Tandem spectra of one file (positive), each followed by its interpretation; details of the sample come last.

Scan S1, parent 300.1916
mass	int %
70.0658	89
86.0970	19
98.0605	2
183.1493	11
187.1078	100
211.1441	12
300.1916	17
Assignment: C14H26N3O4+; most likely C14H25N3O4 as [M+H]+. No structure assigned. Class: Carboxylic acids and derivatives. Confidence 1.00. RT 403 s.
Peak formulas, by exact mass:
  70.0658 C4H8N+
  86.0970 C5H12N+
  183.1493 C10H19N2O+
  187.1078 C8H15N2O3+
  211.1441 C11H19N2O2+ loss of C3H7NO2
  300.1916 C14H26N3O4+ (precursor)
Chance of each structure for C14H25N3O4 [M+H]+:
  Ile-Pro-Ala, CCC(C)C(N)C(=O)N1CCCC1C(=O)NC(C)C(=O)O (0.16)
  Leu-Pro-Ala, CC(C)CC(N)C(=O)N1CCCC1C(=O)NC(C)C(=O)O (0.11)
  something else (0.73)

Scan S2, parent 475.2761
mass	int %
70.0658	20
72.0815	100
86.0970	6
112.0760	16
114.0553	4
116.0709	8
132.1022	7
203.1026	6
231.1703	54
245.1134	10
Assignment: Tentative composition C21H39N4O8+. Confidence 0.53. RT 403 s.
Peak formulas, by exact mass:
  70.0658 C4H8N+
  72.0815 C4H10N+
  86.0970 C5H12N+
  112.0760 C6H10NO+
  116.0709 C5H10NO2+
  132.1022 C6H14NO2+
  203.1026 C8H15N2O4+
  231.1703 C11H23N2O3+
  245.1134 C10H17N2O5+

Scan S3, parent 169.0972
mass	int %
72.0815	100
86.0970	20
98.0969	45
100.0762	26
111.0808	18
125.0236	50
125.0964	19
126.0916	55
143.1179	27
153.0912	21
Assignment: C8H13N2O2+; most likely C8H12N2O2 as [M+H]+. No structure assigned. Confidence 0.78. RT 406 s.
Peak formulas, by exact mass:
  72.0815 C4H10N+ loss of C4H3NO2
  86.0970 C5H12N+ loss of C3HNO2
  98.0969 C6H12N+ loss of C2HNO2
  100.0762 C5H10NO+ loss of C3H3NO
  111.0808 C7H11O+ loss of CH2N2O
  126.0916 C7H12NO+ loss of HNCO
Chance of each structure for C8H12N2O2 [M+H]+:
  Hexamethylene diisocyanate, O=C=NCCCCCCN=C=O (0.30)
  something else (0.70)

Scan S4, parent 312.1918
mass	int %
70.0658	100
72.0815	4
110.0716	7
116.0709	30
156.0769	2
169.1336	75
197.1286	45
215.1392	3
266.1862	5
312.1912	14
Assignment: Tentatively Pro-Val-Pro, CC(C)C(NC(=O)C1CCCN1)C(=O)N1CCCC1C(=O)O or a related isomer (C15H25N3O4, [M+H]+). Class: Carboxylic acids and derivatives. Confidence 0.63. RT 406 s.
Peak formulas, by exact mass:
  70.0658 C4H8N+
  110.0716 C5H8N3+
  116.0709 C5H10NO2+
  169.1336 C9H17N2O+
  197.1286 C10H17N2O2+
  266.1862 C14H24N3O2+ loss of CH2O2
  312.1912 C15H26N3O4+ (precursor)
Chance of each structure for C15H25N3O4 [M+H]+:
  Pro-Val-Pro, CC(C)C(NC(=O)C1CCCN1)C(=O)N1CCCC1C(=O)O (0.63)
  Val-pro-pro, CC(C)C(N)C(=O)N1CCCC1C(=O)N1CCCC1C(=O)O (0.06)
  something else (0.31)

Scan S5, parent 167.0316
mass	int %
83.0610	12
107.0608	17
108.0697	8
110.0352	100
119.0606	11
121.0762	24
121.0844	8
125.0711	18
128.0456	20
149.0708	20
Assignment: Tentative composition C6H8NaO4+. This ion alone may not settle the call. RT 407 s.

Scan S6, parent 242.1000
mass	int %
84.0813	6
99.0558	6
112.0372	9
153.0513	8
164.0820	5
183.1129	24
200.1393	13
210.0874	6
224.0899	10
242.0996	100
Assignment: Ion formula C9H17NNaO5+; adduct and structure open. RT 409 s.

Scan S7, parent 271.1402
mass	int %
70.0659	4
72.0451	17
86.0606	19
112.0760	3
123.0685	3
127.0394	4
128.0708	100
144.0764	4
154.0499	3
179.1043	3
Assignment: Tentative composition C11H19N4O4+. Confidence 0.83. RT 410 s.
Peak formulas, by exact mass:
  70.0659 C4H8N+
  72.0451 C3H6NO+
  86.0606 C4H8NO+
  128.0708 C6H10NO2+
  144.0764 C5H10N3O2+

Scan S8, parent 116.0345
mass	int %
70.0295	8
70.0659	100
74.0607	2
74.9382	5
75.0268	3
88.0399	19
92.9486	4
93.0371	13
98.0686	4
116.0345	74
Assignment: Ion formula C4H6NO3+; adduct and structure open. May be an in-source fragment. RT 410 s.

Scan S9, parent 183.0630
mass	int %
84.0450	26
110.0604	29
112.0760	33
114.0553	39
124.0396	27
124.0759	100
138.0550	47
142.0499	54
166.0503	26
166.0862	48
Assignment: Low-mass fragments fit 142.0499 C6H8NO3+, 138.0550 C7H8NO2+, 124.0396 C6H6NO2+, 114.0553 C5H8NO2+, 110.0604 C6H8NO+. Formula: undetermined. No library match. RT 412 s.

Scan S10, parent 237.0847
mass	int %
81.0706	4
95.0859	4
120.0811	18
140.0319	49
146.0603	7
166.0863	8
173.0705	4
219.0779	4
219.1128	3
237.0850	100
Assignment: C9H14N2NaO4+; most likely C9H14N2O4 as [M+Na]+. No structure assigned. Class: Carboxylic acids and derivatives. A better scan would help confirm this. Confidence 0.93. RT 412 s.
Peak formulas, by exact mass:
  81.0706 C6H9+
  95.0859 C7H11+
  120.0811 C8H10N+
  140.0319 C4H7NNaO3+ loss of C5H7NO
  146.0603 C9H8NO+ loss of H6NNaO3
  166.0863 C9H12NO2+ loss of H2NNaO2
  237.0850 C9H14N2NaO4+ (precursor)
Chance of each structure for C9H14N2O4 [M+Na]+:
  NC(=O)CCC(=O)N1CCCC1C(=O)O (in silico) (0.11)
  something else (0.89)

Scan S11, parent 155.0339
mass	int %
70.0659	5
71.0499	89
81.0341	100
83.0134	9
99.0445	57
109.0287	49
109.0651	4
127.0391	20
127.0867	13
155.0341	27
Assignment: Likely patulin, O=C1C=C2C(=CCOC2O)O1 or a close isomer (C7H6O4, [M+H]+). Confidence 0.76. RT 413 s.
Peak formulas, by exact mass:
  71.0499 C4H7O+ loss of C3O3
  81.0341 C5H5O+ loss of C2H2O3
  83.0134 C4H3O2+ loss of C3H4O2
  99.0445 C5H7O2+ loss of C2O2
  109.0287 C6H5O2+ loss of CH2O2
  127.0391 C6H7O3+ loss of CO
  155.0341 C7H7O4+ (precursor)
Chance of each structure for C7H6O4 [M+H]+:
  patulin, O=C1C=C2C(=CCOC2O)O1 (0.50)
  neopatulin, O=C1C=C2COC(O)C=C2O1 (0.06)
  something else (0.44)

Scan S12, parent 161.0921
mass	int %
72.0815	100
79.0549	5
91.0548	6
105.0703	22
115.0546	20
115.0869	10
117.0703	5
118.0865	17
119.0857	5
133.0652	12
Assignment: Tentatively N-carbamoyl-valine, CC(C)C(NC(N)=O)C(=O)O (C6H12N2O3, [M+H]+). Class: Carboxylic acids and derivatives. Confidence 0.61. RT 413 s.
Peak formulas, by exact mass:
  72.0815 C4H10N+ loss of C2H3NO3
  115.0869 C5H11N2O+ loss of CH2O2
  118.0865 C5H12NO2+ loss of HNCO
Chance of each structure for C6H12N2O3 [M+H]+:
  N-carbamoyl-valine, CC(C)C(NC(N)=O)C(=O)O (0.61)
  something else (0.39)

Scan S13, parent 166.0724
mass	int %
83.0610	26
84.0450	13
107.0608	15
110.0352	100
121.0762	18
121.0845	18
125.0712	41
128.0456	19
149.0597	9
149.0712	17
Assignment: C6H8N5O+; most likely C6H7N5O as [M+H]+. No structure assigned. Confidence 0.76. RT 413 s.
Peak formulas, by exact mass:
  83.0610 C4H7N2+ loss of C2HN3O
  84.0450 C4H6NO+ loss of C2H2N4
  110.0352 C4H4N3O+ loss of C2H4N2

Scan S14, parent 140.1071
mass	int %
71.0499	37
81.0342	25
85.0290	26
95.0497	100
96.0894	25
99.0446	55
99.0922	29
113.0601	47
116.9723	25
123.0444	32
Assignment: C8H14NO+; most likely C8H13NO as [M+H]+. No structure assigned. Some main peaks are unassigned, so the spectrum may be mixed. RT 414 s.

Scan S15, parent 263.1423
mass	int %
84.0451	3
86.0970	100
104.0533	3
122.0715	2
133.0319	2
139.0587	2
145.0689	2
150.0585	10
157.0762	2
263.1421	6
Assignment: C11H23N2O3S+; most likely C11H22N2O3S as [M+H]+. No structure assigned. Class: Carboxylic acids and derivatives. Confidence 0.90. RT 415 s.
Peak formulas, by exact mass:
  86.0970 C5H12N+
  150.0585 C5H12NO2S+
  263.1421 C11H23N2O3S+ (precursor)
Chance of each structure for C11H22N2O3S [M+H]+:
  Leu-met, CSCCC(NC(=O)C(N)CC(C)C)C(=O)O (0.17)
  H-Ile-Met-OH, CCC(C)C(N)C(=O)NC(CCSC)C(=O)O (0.07)
  something else (0.76)

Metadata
Organism or sample type: Streptomyces scabies
Mass spectrometer: Q Exactive
Study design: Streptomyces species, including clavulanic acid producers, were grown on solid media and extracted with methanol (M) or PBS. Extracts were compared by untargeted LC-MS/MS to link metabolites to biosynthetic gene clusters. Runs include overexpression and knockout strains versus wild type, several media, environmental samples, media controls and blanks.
Sample: genotype: knockout; medium: MYM; extract: methanol
Title: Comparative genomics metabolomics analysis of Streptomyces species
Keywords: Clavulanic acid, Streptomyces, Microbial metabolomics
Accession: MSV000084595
